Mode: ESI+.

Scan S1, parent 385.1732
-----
232.0579 : 100% C10H11NNaO4+
261.0970 : 37% C12H16NNaO4+•
260.0892 : 20% C12H15NNaO4+
385.1740 : 19% C19H26N2NaO5+ (precursor)
246.1103 : 17% C12H17NNaO3+
59.0495 : 14% C3H7O+
233.0613 : 13%
86.0965 : 6% C5H12N+
112.1122 : 6% C7H14N+
262.1005 : 5%
-----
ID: Tentative composition C19H26N2NaO5+. Another ion of the same compound would help confirm this. Estimated probability 0.67. tR 3.5 min.

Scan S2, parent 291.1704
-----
166.0863 : 100% C9H12NO2+
167.0896 : 10%
106.0653 : 3%
274.2164 : 2%
99.0804 : 2%
95.0854 : 1%
123.1168 : 1%
119.0492 : 1%
91.8887 : 1%
101.0597 : 1%
-----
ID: Tentative composition C16H23N2O3+. This spectrum alone may not be enough to confirm it. Estimated probability 0.53. tR 3.5 min.

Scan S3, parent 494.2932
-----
414.3363 : 100% C27H44NO2+ (loss of SO3)
415.3392 : 31%
396.3255 : 27% C27H42NO+ (loss of H2O4S)
494.2924 : 14% C27H44NO5S+ (precursor)
397.3297 : 11%
416.3438 : 3%
184.0736 : 2%
460.3980 : 2%
116.0707 : 2%
254.1064 : 2%
-----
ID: C27H44NO5S+; most likely C27H43NO5S as [M+H]+. No structure assigned. Estimated probability 0.81. tR 3.5 min.

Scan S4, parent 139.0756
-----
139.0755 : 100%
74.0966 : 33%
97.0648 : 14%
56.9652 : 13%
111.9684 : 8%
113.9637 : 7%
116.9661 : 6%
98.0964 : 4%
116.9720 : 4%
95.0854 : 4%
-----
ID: Tentative composition C8H11O2+. This spectrum alone may not be enough to confirm it. tR 3.5 min.

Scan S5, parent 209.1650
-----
209.1648 : 100% C12H21N2O+ (precursor)
128.1071 : 51% C7H14NO+ (loss of C5H7N)
83.0492 : 40% C5H7O+
72.0810 : 27% C4H10N+
153.1384 : 23% C9H17N2+ (loss of C3H4O)
136.1123 : 22% C9H14N+ (loss of C3H7NO)
146.0299 : 18%
151.1118 : 16% C10H15O+ (loss of C2H6N2)
107.0855 : 14% C8H11+
84.9597 : 14%
-----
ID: C12H21N2O+; most likely C12H20N2O as [M+H]+. No structure assigned. A better scan would help confirm this. Estimated probability 0.85. tR 3.5 min.

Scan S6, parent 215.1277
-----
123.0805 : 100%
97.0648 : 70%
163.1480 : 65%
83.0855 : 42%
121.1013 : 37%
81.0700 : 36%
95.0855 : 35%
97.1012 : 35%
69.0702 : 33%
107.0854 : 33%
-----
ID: Losses from the precursor: C5H8O4 to 83.0855, C6H10O4 to 69.0702. Fragments with one fitting formula: 123.0805 C8H11O+, 121.1013 C9H13+, 107.0854 C8H11+, 97.1012 C7H13+, 97.0648 C6H9O+, 95.0855 C7H11+, 83.0855 C6H11+, 81.0700 C6H9+, 69.0702 C5H9+. tR 3.6 min.

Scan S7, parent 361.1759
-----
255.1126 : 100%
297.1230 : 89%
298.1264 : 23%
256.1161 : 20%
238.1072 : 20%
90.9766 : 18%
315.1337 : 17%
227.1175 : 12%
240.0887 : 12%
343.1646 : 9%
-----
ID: Formula candidates: C19H25N2O5+, score 0.86. The first would be C19H24N2O5 as [M+H]+. Under C19H25N2O5+: fragment formulas: 343.1646 C19H23N2O4+, 315.1337 C17H19N2O4+, 297.1230 C17H17N2O3+, 255.1126 C15H15N2O2+, 238.1072 C12H16NO4+, 227.1175 C14H15N2O+. Losses from the precursor: C2H6O to 315.1337. tR 3.6 min.

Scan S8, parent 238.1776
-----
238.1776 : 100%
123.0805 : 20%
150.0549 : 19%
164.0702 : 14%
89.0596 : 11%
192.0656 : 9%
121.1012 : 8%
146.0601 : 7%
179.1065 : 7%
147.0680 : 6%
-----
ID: The ion is C12H25NNaO2+. Another ion of the same compound would help confirm this. tR 3.6 min.

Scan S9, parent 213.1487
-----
137.0962 : 100% C9H13O+ (loss of C3H8O2)
121.1012 : 74% C9H13+ (loss of C3H8O3)
195.1382 : 62% C12H19O2+ (loss of H2O)
149.1325 : 61% C11H17+ (loss of CH2O2 + H2O)
95.0855 : 54% C7H11+
177.1274 : 46% C12H17O+ (loss of 2 H2O)
109.1012 : 43% C8H13+
123.0805 : 42% C8H11O+ (loss of C4H10O2)
83.0856 : 36% C6H11+
97.0648 : 33% C6H9O+
-----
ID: C12H21O3+; most likely C12H20O3 as [M+H]+. No structure assigned. Estimated probability 0.90. tR 3.6 min.

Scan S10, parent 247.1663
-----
124.0871 : 100% C6H10N3+
160.1121 : 15%
202.1228 : 14%
101.0597 : 8%
206.1181 : 8%
59.0496 : 8%
125.0905 : 7%
71.0494 : 6%
97.0649 : 5%
135.1171 : 5%
-----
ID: Tentative composition C12H19N6+. A better scan would help confirm this. Estimated probability 0.90. tR 3.6 min.

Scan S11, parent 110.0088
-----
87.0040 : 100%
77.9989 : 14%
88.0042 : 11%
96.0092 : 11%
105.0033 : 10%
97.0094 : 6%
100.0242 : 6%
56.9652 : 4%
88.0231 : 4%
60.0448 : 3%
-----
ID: Probably not a sample metabolite as such: magnesium adduct ion, MgC3H4NO2+. Estimated probability 0.94. tR 3.6 min.

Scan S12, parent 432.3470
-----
414.3364 : 100% C27H44NO2+ (loss of H2O)
415.3397 : 34%
112.0757 : 22% C6H10NO+
293.2105 : 6% C18H29O3+
84.0808 : 5% C5H10N+
105.0700 : 5% C8H9+
273.2210 : 4%
124.1120 : 3%
95.0854 : 3%
107.0854 : 3%
-----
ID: Tentatively CC1CNC2C(C)C3C(CC4C5CCC6CC(O)CCC6(C)C5CCC43C)OC2(O)C1 or a related isomer (C27H45NO3, [M+H]+). Estimated probability 0.51. tR 3.6 min.
Chance of each structure for C27H45NO3 [M+H]+: CC1CNC2C(C)C3C(CC4C5CCC6CC(O)CCC6(C)C5CCC43C)OC2(O)C1, p=35%; CC1CNC2(CC1O)OC1CC3C4CCC5CC(O)CCC5(C)C4CCC3(C)C1C2C, p=6%; Peimine, CC1CCC2N(C1)CC1C3CC4C(CC(O)C5CC(O)CCC54C)C3CCC1C2(C)O, p=3%; something else, p=56%

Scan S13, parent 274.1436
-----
274.1434 : 100% C16H20NO3+ (precursor)
189.0547 : 92% C11H9O3+ (loss of C5H11N)
86.0964 : 21% C5H12N+
123.0441 : 11% C7H7O2+
190.0580 : 11%
112.0757 : 10% C6H10NO+
161.0595 : 9% C10H9O2+
147.0441 : 9% C9H7O2+
152.1070 : 8% C9H14NO+
171.0439 : 6% C11H7O2+
-----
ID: Tentatively O=C(C=CC=Cc1ccc(O)c(O)c1)N1CCCCC1 (C16H19NO3, [M+H]+). Estimated probability 0.66. tR 3.6 min.
Chance of each structure for C16H19NO3 [M+H]+: O=C(C=CC=Cc1ccc(O)c(O)c1)N1CCCCC1, p=66%; something else, p=34%

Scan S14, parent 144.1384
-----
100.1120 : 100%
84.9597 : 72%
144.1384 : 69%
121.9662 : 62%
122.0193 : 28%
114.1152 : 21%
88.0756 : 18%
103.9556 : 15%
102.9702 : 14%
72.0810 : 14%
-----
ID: C8H18NO+; most likely C8H17NO as [M+H]+. No structure assigned. Some main peaks are unassigned, so the spectrum may be mixed. tR 3.6 min.

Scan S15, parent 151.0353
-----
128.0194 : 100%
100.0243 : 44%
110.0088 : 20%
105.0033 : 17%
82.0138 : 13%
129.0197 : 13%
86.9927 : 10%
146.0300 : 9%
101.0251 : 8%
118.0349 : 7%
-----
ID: Probably not a sample metabolite as such: magnesium adduct ion, MgC5H7N2O2+. Estimated probability 0.79. tR 3.7 min.

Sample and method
Organism or sample type: Homo sapiens
MS platform: Q Exactive
Study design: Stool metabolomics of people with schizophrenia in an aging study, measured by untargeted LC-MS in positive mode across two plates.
Material: stool
Method: positive mode, Q Exactive
Clinical group: schizophrenia
Project: Schizophrenia and aging study
